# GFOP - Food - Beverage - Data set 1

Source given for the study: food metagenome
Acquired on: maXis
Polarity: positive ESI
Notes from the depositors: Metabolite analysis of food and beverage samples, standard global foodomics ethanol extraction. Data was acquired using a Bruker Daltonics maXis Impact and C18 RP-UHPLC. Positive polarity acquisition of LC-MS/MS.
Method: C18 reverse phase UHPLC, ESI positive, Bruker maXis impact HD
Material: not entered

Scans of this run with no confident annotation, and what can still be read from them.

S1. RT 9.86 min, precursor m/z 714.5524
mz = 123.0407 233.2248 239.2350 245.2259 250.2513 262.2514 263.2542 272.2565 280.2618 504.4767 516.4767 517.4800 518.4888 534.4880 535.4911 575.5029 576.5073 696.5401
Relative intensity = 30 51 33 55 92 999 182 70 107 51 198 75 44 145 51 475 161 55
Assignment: Tentatively the lipid HexCer 34:2;O3 (C40H75NO9, [M+H]+).
Peak formulas, by exact mass: 245.2259: C18H29+ | 250.2513: C17H32N+ | 262.2514: C18H32N+ | 280.2618: C18H34NO+ | 504.4767: C33H62NO2+ | 516.4767: C34H62NO2+ | 534.4880: C34H64NO3+ | 575.5029: C37H67O4+ | 696.5401: C40H74NO8+

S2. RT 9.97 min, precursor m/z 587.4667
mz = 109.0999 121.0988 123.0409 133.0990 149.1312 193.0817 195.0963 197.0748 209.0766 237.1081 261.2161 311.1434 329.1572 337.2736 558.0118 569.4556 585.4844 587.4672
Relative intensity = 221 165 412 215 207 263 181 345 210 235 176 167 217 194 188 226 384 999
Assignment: Tentative composition C37H63O5+. A better scan would help confirm this. Much of the strong signal is not assigned to this ion.

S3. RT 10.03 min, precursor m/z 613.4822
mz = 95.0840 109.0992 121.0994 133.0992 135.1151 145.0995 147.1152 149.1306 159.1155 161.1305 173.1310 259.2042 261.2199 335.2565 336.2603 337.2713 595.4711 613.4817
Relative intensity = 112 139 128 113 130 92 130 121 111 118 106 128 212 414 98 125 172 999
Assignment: Composition C39H65O5+; not identified further. A better scan would help confirm this.

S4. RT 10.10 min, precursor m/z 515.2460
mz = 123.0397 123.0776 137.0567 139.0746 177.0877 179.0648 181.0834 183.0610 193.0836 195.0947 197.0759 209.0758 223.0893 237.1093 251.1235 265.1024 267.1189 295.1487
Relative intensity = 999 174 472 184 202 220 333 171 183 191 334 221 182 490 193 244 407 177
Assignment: Tentative composition C21H35N6O9+. The call may need more than this one scan.
Peak formulas, by exact mass: 139.0746: C8H11O2+ | 183.0610: C4H11N2O6+

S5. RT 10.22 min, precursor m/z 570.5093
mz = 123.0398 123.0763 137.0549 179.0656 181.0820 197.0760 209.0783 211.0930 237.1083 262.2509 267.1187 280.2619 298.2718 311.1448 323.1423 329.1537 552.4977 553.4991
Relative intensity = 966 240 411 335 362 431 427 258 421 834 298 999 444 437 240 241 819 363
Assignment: Tentative composition C34H68NO5+. A better scan would help confirm this. Much of the strong signal is not assigned to this ion.

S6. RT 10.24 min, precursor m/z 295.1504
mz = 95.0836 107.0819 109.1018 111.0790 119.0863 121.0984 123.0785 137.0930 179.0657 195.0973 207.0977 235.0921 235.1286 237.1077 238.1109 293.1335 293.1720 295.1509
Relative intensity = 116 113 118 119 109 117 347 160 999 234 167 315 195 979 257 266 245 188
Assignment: Low-mass fragments fit 119.0863 C9H11+, 109.1018 C8H13+. No formula scored well. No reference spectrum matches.

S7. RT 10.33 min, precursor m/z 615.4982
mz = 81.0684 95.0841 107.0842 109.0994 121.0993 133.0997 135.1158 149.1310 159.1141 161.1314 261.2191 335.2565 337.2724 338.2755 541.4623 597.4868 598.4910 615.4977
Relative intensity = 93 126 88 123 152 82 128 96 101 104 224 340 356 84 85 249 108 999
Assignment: Composition C39H67O5+; not identified further. A better scan would help confirm this.

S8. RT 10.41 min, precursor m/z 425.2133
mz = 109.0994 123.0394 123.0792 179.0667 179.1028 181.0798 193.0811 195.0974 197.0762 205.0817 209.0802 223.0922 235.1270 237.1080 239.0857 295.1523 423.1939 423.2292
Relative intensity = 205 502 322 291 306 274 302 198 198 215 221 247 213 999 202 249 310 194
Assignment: Tentative composition C20H34NaO8+. A better scan would help confirm this.

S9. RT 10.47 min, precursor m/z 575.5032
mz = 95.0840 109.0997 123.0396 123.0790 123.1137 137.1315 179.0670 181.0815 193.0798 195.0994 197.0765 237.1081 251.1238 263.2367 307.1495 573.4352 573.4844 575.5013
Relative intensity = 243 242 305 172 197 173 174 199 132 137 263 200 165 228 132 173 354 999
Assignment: Tentative composition C37H67O4+. Much of the strong signal is not assigned to this ion.

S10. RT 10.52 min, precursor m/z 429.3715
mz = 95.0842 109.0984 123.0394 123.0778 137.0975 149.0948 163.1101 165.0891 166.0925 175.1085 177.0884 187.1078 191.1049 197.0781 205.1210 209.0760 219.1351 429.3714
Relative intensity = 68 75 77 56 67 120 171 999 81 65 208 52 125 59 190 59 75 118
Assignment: Composition C29H49O2+; not identified further. A better scan would help confirm this. Much of the strong signal is not assigned to this ion.

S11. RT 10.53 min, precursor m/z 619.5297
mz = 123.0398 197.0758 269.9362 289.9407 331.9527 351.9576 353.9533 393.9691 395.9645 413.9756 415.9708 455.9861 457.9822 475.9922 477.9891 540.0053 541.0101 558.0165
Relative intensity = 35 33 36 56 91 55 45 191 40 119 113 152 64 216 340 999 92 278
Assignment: Tentative composition C39H71O5+. Much of the strong signal is not assigned to this ion.

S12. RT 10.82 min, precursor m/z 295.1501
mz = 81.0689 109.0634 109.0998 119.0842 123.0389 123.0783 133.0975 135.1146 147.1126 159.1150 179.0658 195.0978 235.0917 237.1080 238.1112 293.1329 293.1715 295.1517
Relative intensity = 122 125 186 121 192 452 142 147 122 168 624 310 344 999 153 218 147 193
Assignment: Precursor loses C6H10O5 to 133.0975. Low-mass fragments fit 147.1126 C6H15N2O2+. No formula scored well. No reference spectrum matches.

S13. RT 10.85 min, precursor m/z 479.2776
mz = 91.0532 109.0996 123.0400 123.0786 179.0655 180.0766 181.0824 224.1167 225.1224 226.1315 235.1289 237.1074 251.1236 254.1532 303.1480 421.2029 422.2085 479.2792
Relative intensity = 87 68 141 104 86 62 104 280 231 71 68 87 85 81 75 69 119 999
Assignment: No formula scored well. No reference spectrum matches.

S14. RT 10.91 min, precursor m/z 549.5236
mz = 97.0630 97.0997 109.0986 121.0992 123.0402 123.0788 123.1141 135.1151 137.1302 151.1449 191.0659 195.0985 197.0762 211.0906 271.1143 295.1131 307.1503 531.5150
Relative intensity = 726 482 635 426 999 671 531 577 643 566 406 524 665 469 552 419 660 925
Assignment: Precursor loses H2O to 531.5150. No formula scored well. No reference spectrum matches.

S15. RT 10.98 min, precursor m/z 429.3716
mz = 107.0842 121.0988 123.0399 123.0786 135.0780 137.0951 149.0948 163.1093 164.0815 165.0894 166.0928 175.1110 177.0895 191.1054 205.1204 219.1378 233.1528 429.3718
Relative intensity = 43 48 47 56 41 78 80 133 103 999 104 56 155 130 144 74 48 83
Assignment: Tentative composition C29H49O2+. A better scan would help confirm this.

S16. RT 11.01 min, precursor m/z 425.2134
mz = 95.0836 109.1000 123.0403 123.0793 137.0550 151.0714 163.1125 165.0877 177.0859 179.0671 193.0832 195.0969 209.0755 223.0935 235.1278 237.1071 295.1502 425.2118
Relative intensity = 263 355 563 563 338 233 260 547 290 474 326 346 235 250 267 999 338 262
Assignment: Tentative composition C20H34NaO8+. A better scan would help confirm this.

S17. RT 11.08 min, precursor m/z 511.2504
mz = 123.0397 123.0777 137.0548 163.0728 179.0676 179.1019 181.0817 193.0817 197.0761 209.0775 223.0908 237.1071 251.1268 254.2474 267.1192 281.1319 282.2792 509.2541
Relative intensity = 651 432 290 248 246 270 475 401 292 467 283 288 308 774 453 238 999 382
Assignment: Tentative composition C22H35N6O8+. The call may need more than this one scan.
Peak formulas, by exact mass: 163.0728: C6H7N6+ | 179.1019: C6H15N2O4+ | 251.1268: C14H19O4+ | 254.2474: C16H32NO+
Ranked candidates for C22H34N6O8 [M+H]+: CC(NC(=O)C1CCCN1C(=O)CNC(=O)C1CC(O)CN1C(=O)C1CCCN1C(=O)CN)C(=O)O (39%) | none of these (61%)

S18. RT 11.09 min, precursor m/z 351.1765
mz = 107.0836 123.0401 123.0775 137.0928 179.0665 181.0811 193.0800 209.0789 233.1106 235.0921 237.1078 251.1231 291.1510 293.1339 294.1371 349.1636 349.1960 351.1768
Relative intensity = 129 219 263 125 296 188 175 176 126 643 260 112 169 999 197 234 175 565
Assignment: Tentative composition C17H28NaO6+. A better scan would help confirm this.

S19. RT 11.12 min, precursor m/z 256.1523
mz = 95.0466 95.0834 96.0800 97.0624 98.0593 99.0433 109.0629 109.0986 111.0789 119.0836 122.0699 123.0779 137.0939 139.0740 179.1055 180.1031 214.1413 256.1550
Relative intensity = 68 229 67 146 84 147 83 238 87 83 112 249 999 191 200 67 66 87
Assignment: Low-mass fragments fit 96.0800 C6H10N+. Formula candidates: C11H23NNaO4+ (score 0.10, explains 91%). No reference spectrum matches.

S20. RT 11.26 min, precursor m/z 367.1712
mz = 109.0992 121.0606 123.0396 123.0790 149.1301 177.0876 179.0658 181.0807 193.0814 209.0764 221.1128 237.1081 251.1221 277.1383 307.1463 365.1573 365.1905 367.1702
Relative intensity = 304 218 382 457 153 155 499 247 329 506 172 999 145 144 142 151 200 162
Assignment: Tentative composition C17H28NaO7+. A better scan would help confirm this.

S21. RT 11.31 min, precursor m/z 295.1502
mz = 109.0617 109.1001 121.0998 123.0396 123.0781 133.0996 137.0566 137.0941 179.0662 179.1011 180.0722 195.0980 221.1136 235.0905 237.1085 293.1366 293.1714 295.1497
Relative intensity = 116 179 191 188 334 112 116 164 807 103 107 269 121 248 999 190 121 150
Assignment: No formula scored well. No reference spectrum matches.

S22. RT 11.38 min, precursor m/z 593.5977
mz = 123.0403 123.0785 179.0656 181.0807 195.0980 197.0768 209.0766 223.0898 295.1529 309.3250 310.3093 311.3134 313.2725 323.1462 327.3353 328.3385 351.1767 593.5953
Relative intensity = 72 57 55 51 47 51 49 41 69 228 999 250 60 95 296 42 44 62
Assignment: [M+H]+ of C38H76N2O2; a weak lead is CCCCCCCCCCCCCCCCCC(=O)NCCNC(=O)CCCCCCCCCCCCCCCCC or something close to it. A better scan would help confirm this.
Peak formulas, by exact mass: 309.3250: C20H41N2+ | 310.3093: C20H40NO+ | 327.3353: C20H43N2O+ | 593.5953: precursor
Ranked candidates for C38H76N2O2 [M+H]+: CCCCCCCCCCCCCCCCCC(=O)NCCNC(=O)CCCCCCCCCCCCCCCCC (63%) | N-(2-aminoethyl)-N-octadecanoyloctadecanamide, CCCCCCCCCCCCCCCCCC(=O)N(CCN)C(=O)CCCCCCCCCCCCCCCCC (3%) | CC(C)CCCCCCCCCCCCCCC(=O)NCCNC(=O)CCCCCCCCCCCCCCC(C)C (3%) | none of these (31%)

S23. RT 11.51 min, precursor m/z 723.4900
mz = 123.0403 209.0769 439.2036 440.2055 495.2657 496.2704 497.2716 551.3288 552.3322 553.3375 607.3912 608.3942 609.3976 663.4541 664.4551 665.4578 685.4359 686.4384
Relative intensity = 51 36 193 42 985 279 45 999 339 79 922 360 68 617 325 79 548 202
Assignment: Tentative composition C39H73NaO8P+. A better scan would help confirm this. Much of the strong signal is not assigned to this ion.

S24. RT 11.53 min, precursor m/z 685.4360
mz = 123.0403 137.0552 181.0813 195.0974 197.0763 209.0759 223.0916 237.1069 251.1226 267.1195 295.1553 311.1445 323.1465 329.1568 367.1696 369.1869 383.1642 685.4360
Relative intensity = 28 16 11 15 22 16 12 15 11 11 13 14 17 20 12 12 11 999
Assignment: Composition C42H63NaO4P+; not identified further. This ion alone may not settle the call.

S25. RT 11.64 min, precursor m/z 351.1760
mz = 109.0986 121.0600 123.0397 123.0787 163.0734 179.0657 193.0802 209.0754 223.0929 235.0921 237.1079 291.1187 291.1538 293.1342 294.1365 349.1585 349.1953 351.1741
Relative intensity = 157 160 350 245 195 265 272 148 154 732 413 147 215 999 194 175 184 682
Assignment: Precursor loses C2H4O2 to 291.1538. No formula scored well. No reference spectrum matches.
